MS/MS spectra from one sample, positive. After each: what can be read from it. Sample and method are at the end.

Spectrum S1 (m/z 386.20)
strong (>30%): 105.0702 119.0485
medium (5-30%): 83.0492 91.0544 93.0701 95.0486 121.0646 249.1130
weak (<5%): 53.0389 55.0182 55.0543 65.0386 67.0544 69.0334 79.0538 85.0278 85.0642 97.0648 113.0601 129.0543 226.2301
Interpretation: Fragments with one fitting formula: 121.0646 C8H9O+, 105.0702 C8H9+, 93.0701 C7H9+, 91.0544 C7H7+, 83.0492 C5H7O+. No formula scored well. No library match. RT 3.6 min.

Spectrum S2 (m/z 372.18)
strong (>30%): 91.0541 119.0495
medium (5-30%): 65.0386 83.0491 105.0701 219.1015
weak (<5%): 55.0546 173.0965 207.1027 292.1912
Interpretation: Fragments with one fitting formula: 105.0701 C8H9+, 91.0541 C7H7+, 83.0491 C5H7O+, 65.0386 C5H5+. No formula scored well. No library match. RT 3.5 min.

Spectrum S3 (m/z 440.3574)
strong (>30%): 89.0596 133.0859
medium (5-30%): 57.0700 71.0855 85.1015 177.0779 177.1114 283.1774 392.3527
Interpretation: Fragments with one fitting formula: 133.0859 C6H13O3+, 89.0596 C4H9O2+, 85.1015 C6H13+, 71.0855 C5H11+, 57.0700 C4H9+. No formula scored well. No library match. RT 3.6 min.

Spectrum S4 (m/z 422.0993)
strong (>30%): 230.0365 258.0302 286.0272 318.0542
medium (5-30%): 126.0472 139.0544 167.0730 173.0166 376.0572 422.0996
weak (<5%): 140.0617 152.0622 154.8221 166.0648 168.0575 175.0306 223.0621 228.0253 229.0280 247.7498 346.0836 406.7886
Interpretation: No formula scored well. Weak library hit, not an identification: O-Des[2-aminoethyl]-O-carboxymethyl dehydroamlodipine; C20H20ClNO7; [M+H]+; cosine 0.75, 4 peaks. RT 3.4 min.

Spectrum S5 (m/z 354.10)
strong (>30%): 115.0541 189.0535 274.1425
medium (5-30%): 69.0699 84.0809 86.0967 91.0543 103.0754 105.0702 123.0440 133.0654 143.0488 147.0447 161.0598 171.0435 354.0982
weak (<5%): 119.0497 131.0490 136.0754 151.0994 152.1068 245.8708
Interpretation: Fragments with one fitting formula: 123.0440 C7H7O2+, 115.0541 C9H7+, 105.0702 C8H9+, 103.0754 C5H11O2+, 91.0543 C7H7+, 86.0967 C5H12N+, 84.0809 C5H10N+, 69.0699 C5H9+. No formula scored well. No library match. RT 3.6 min.

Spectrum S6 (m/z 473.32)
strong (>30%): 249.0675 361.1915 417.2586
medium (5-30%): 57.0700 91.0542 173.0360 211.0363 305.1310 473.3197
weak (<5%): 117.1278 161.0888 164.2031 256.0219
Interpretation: Fragments with one fitting formula: 91.0542 C7H7+, 57.0700 C4H9+. No formula scored well. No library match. RT 3.5 min.

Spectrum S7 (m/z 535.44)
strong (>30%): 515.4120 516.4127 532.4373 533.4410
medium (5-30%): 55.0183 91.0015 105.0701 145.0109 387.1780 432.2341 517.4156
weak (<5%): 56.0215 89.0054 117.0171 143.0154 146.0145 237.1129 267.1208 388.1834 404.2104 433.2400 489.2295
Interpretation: Fragments with one fitting formula: 105.0701 C8H9+, 55.0183 C3H3O+. No formula scored well. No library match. RT 3.6 min.

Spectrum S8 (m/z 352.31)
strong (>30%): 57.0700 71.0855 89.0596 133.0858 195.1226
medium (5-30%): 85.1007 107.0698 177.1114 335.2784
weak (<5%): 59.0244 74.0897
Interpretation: Fragments with one fitting formula: 133.0858 C6H13O3+, 107.0698 C4H11O3+, 89.0596 C4H9O2+, 85.1007 C6H13+, 71.0855 C5H11+, 57.0700 C4H9+. No formula scored well. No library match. RT 3.6 min.

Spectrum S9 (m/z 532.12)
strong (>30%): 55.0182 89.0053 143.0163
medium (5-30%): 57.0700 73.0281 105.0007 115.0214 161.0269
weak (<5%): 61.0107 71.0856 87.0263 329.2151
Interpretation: Fragments with one fitting formula: 73.0281 C3H5O2+, 57.0700 C4H9+, 55.0182 C3H3O+. No formula scored well. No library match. RT 3.4 min.

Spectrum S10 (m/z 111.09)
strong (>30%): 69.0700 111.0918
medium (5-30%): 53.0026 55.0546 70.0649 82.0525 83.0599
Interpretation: Fragments with one fitting formula: 83.0599 C4H7N2+, 70.0649 C4H8N+, 69.0700 C5H9+. No formula scored well. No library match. RT 3.4 min.

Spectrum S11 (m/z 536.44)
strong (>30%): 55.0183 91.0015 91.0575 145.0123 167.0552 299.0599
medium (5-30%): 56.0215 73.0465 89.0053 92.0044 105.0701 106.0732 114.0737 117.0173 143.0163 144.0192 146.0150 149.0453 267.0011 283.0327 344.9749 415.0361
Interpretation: Fragments with one fitting formula: 105.0701 C8H9+, 55.0183 C3H3O+. No formula scored well. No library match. RT 3.4 min.

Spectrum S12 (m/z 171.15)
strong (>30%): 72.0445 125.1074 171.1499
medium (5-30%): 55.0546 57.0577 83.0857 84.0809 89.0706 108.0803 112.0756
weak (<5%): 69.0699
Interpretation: Fragments with one fitting formula: 125.1074 C7H13N2+, 112.0756 C6H10NO+, 89.0706 C3H9N2O+, 84.0809 C5H10N+, 83.0857 C6H11+, 72.0445 C3H6NO+, 55.0546 C4H7+. No formula scored well. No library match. RT 3.4 min.

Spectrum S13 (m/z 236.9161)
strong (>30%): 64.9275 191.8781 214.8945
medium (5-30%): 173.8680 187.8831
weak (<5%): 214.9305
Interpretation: Likely inorganic or metal-containing ion. RT 3.5 min.

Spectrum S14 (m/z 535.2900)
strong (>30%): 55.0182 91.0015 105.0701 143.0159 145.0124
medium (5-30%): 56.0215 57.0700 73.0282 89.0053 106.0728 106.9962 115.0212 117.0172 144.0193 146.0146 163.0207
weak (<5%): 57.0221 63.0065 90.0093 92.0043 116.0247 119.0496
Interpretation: Fragments with one fitting formula: 105.0701 C8H9+, 73.0282 C3H5O2+, 57.0700 C4H9+, 55.0182 C3H3O+. No formula scored well. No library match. RT 3.5 min.

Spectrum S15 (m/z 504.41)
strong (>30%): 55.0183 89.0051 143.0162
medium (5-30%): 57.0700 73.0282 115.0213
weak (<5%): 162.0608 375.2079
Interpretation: Fragments with one fitting formula: 73.0282 C3H5O2+, 57.0700 C4H9+, 55.0183 C3H3O+. No formula scored well. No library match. RT 3.4 min.

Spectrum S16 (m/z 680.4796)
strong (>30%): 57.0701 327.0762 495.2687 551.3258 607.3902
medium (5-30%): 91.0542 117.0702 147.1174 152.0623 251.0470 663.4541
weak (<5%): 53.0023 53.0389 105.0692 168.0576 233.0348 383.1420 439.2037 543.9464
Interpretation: Fragments with one fitting formula: 147.1174 C11H15+, 117.0702 C9H9+, 91.0542 C7H7+, 57.0701 C4H9+. No formula scored well. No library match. RT 3.6 min.

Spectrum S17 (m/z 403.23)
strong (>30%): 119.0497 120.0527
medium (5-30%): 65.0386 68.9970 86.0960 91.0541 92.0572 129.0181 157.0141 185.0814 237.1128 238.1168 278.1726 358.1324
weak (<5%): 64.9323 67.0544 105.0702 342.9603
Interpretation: Fragments with one fitting formula: 129.0181 C5H5O4+, 91.0541 C7H7+, 86.0960 C5H12N+, 65.0386 C5H5+. No formula scored well. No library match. RT 3.6 min.

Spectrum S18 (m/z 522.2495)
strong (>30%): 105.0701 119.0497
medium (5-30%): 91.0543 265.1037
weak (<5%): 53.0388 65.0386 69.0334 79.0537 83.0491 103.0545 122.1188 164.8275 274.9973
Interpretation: Fragments with one fitting formula: 105.0701 C8H9+, 91.0543 C7H7+. No formula scored well. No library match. RT 3.4 min.

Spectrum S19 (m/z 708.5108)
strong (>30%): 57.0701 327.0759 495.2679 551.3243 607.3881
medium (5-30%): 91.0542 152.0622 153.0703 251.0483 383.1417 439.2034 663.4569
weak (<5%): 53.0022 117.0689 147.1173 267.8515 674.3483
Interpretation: Fragments with one fitting formula: 153.0703 C12H9+, 91.0542 C7H7+, 57.0701 C4H9+. No formula scored well. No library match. RT 3.5 min.

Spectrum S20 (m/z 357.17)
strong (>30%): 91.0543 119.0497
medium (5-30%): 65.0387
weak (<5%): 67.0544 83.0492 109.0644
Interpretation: Fragments with one fitting formula: 91.0543 C7H7+, 65.0387 C5H5+. No formula scored well. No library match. RT 3.6 min.

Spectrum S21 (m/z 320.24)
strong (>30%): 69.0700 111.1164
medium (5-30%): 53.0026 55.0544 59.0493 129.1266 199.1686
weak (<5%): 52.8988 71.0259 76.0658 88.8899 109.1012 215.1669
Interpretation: Fragments with one fitting formula: 111.1164 C8H15+, 69.0700 C5H9+, 59.0493 C3H7O+, 55.0544 C4H7+. No formula scored well. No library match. RT 3.6 min.

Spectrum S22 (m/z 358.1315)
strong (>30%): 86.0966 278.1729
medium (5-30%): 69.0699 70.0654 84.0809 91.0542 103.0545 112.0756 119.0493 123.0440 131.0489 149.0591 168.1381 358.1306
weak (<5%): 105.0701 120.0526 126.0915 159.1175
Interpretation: Fragments with one fitting formula: 168.1381 C10H18NO+, 123.0440 C7H7O2+, 112.0756 C6H10NO+, 103.0545 C8H7+, 91.0542 C7H7+, 86.0966 C5H12N+, 84.0809 C5H10N+, 70.0654 C4H8N+, 69.0699 C5H9+. No formula scored well. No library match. RT 3.5 min.

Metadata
Organism: Homo sapiens
MS platform: Q Exactive
Extract: chloroform/methanol/water (1:3:1)
Material: urine
Clinical group: resistant hypertension patients
Smoking: NonSmoker
Method: pHILIC, Q Exactive, positive mode MS/MS
Title: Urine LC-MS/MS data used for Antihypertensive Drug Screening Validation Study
